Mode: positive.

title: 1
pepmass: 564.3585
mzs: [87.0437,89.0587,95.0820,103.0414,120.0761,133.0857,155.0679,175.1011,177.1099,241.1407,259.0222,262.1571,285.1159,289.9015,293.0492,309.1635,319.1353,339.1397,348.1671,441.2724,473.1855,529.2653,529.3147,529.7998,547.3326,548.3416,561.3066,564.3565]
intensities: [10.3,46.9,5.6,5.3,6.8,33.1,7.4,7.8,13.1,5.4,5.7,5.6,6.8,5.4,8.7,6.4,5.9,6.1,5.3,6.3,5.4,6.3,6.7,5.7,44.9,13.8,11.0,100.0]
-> [M+NH4]+ of C24H50O13, probably dodecaethylene glycol, OCCOCCOCCOCCOCCOCCOCCOCCOCCOCCOCCOCCO. RT = 3.3 min

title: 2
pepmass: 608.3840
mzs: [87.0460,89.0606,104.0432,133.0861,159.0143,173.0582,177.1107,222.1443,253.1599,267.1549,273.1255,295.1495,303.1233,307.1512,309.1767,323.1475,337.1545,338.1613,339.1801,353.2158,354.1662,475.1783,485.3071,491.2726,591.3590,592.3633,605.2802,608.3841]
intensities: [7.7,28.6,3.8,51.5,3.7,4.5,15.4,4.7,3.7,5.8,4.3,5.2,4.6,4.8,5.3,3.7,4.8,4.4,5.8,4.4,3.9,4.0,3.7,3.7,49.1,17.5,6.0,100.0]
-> [M+NH4]+ of C26H54O14, probably HO-PEG13-OH, OCCOCCOCCOCCOCCOCCOCCOCCOCCOCCOCCOCCOCCO. RT = 3.4 min.
Peak assignments: 133.0861 C6H13O3+ (piece *CCOCCOCCO); 177.1107 C8H17O4+ (piece *CCOCCOCCOCCO); 273.1255 C20H17O+; 303.1233 C17H19O5+; 323.1475 C17H23O6+; 591.3590 C26H55O14+ (NH3 lost); 608.3841 C26H58NO14+ precursor
Ranked candidates for C26H54O14 [M+NH4]+: HO-PEG13-OH, OCCOCCOCCOCCOCCOCCOCCOCCOCCOCCOCCOCCOCCO (85%); other (15%)

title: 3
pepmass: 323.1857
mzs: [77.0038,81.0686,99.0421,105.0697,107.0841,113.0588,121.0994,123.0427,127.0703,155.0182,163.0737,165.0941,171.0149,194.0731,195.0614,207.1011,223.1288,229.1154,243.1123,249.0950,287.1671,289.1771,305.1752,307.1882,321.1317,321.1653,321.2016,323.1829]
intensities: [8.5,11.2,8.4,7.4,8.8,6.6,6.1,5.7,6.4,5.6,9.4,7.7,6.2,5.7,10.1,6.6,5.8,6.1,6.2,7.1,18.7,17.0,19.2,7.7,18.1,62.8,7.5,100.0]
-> Best ion formula, uncertain: C18H27O5+. The call may need more than this one scan. RT = 3.4 min

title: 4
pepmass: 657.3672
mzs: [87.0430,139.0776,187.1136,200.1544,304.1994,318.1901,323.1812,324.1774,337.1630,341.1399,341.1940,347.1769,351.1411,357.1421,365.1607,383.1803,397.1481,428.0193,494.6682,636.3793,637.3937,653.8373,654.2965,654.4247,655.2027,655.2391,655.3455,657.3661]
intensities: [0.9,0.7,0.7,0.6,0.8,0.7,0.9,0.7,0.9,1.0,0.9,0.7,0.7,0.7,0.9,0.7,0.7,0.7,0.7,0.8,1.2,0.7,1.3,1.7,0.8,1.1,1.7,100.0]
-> Best ion formula, uncertain: C28H58NaO15+. Another ion of the same compound would help confirm this. RT = 3.4 min

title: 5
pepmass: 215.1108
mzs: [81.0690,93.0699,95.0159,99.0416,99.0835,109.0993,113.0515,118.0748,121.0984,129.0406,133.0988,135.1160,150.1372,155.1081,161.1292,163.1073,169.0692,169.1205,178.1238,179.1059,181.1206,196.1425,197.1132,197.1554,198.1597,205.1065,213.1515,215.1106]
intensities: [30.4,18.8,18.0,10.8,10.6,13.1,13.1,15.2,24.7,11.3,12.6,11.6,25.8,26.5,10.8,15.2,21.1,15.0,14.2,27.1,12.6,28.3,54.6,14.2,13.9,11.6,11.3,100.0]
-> Mass differences fit C2H6O to 169.0692. Low-mass fragments fit 163.1073 C6H15N2O3+, 135.1160 C10H15+, 93.0699 C7H9+, 81.0690 C6H9+. RT = 3.4 min

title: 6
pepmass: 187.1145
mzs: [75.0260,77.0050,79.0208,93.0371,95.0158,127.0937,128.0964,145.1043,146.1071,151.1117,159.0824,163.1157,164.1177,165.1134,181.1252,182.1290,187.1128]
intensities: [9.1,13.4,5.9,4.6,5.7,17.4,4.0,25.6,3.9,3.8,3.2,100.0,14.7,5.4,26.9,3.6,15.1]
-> Best ion formula, uncertain: C10H19OS+. RT = 3.4 min

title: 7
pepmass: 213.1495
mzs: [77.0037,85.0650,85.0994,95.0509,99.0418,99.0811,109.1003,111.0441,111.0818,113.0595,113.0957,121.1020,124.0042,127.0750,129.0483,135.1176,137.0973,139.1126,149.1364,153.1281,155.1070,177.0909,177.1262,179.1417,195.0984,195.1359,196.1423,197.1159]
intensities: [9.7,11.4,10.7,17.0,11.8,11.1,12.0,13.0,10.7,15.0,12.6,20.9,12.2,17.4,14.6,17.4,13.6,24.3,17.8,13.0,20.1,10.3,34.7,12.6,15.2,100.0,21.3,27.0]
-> Mass differences fit C2H4O2 to 153.1281. Low-mass fragments fit 155.1070 C9H15O2+, 153.1281 C10H17O+, 111.0441 C6H7O2+, 109.1003 C8H13+, 99.0811 C6H11O+, 85.0650 C5H9O+. RT = 3.5 min

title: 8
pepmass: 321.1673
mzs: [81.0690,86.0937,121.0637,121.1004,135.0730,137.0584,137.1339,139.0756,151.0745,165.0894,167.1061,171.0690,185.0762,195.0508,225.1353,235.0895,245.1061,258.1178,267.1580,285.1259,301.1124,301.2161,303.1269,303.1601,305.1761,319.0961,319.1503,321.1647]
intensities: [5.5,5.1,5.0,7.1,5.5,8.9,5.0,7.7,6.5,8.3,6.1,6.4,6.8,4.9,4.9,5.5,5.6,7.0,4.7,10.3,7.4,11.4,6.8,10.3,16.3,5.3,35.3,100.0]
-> Low-mass fragments fit 121.1004 C9H13+, 81.0690 C6H9+. RT = 3.5 min

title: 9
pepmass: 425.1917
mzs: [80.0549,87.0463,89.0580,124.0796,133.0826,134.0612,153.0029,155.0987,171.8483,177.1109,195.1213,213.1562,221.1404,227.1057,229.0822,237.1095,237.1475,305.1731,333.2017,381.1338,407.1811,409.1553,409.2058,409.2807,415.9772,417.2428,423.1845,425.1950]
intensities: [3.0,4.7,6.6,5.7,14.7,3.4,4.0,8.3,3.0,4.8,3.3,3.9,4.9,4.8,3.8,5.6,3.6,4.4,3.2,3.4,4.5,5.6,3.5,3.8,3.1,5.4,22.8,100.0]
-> Mass differences fit H2O to 407.1811. RT = 3.5 min

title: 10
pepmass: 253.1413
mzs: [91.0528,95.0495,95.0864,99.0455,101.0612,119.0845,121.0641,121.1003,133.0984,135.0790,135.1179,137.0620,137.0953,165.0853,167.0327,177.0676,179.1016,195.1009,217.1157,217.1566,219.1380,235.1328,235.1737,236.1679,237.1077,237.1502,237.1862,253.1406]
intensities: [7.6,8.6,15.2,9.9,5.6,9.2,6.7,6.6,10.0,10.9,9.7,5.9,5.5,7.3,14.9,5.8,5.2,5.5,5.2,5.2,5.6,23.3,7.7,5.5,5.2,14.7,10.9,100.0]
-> Low-mass fragments fit 121.1003 C9H13+, 119.0845 C9H11+. RT = 3.5 min

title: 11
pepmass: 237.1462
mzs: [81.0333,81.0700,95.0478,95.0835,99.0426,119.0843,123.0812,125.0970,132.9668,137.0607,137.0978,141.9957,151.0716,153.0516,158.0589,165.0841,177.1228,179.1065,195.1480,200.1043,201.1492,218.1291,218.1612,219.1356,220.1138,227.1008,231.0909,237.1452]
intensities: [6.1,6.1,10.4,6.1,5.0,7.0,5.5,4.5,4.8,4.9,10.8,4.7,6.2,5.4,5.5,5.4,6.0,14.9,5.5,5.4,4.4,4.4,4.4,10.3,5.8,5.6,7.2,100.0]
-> Best ion formula, uncertain: C12H22NaO3+. RT = 3.6 min

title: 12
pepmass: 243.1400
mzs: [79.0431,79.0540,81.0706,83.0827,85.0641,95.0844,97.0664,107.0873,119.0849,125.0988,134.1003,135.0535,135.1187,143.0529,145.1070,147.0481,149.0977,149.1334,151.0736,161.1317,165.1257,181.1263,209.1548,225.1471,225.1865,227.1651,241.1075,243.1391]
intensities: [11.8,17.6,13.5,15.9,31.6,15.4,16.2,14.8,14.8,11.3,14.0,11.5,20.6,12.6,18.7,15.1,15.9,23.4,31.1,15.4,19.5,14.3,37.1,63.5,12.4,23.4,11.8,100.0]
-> Low-mass fragments fit 81.0706 C6H9+, 79.0540 C6H7+. RT = 3.6 min

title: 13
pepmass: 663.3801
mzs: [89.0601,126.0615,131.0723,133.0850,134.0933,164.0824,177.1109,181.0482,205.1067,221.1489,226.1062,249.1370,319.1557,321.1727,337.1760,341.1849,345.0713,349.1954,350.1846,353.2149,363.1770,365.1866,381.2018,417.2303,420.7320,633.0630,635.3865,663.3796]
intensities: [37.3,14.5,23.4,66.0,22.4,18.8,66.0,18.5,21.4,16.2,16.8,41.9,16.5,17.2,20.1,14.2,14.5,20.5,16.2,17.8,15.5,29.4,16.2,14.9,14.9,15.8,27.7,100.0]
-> Mass differences fit CO to 635.3865. Low-mass fragments fit 89.0601 C4H9O2+. RT = 3.6 min

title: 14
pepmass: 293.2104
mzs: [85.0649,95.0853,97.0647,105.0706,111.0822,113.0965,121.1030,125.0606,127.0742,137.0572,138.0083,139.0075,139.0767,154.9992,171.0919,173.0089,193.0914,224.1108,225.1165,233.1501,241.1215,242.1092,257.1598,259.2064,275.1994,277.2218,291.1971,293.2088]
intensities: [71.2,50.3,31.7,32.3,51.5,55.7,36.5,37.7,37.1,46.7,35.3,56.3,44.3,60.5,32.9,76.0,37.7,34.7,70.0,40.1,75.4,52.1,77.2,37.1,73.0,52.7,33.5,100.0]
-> Best ion formula, uncertain: C18H29O3+. RT = 3.7 min

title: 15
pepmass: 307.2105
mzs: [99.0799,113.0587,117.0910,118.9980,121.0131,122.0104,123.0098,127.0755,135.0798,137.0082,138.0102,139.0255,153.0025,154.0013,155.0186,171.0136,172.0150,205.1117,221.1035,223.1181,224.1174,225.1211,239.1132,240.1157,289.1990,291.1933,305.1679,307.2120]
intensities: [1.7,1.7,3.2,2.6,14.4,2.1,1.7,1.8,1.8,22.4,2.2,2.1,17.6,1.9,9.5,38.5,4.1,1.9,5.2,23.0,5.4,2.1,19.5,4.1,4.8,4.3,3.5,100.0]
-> Mass differences fit H2O to 289.1990. Low-mass fragments fit 117.0910 C6H13O2+. RT = 3.7 min

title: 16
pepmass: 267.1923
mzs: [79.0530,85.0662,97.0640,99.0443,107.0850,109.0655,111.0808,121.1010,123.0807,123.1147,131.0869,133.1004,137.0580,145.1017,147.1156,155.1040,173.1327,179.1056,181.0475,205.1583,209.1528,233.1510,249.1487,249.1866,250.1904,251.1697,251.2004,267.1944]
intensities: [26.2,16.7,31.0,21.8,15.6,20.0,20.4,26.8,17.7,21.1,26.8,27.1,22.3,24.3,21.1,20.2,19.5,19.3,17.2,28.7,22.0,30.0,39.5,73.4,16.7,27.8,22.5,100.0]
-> Unassigned. RT = 3.7 min

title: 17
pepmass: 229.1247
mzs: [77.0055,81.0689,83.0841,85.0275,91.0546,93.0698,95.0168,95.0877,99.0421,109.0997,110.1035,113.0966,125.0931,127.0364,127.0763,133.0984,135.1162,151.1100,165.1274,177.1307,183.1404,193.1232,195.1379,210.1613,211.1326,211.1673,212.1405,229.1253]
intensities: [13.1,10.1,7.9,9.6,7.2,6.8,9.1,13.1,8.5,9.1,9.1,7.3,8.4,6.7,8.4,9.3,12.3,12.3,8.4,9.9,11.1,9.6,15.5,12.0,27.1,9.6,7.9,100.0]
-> Mass differences fit H2S to 195.1379. Low-mass fragments fit 165.1274 C11H17O+, 135.1162 C10H15+, 113.0966 C7H13O+, 93.0698 C7H9+, 85.0275 C4H5O2+, 81.0689 C6H9+. RT = 3.8 min

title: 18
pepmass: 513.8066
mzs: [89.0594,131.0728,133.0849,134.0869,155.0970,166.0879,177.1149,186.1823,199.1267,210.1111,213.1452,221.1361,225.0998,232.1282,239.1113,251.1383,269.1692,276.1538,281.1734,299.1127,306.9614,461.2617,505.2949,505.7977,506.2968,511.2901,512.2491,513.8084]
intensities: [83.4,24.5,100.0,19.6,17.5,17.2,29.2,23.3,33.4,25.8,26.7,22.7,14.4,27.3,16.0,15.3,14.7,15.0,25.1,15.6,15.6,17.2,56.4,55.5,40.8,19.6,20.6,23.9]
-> Low-mass fragments fit 89.0594 C4H9O2+. RT = 3.8 min

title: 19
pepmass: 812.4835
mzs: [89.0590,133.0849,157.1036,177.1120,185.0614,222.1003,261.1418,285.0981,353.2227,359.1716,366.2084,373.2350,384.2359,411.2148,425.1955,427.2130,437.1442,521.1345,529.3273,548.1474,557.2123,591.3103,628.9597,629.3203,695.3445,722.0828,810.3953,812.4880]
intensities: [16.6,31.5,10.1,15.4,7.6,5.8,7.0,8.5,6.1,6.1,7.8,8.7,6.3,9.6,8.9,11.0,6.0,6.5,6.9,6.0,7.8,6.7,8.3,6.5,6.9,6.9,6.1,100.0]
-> Low-mass fragments fit 89.0590 C4H9O2+. RT = 3.8 min

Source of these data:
MS platform: maXis
Study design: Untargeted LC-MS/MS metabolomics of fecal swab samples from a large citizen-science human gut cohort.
Run type: blank
Study: AmericanGut3K dataset
Tags: Fecal
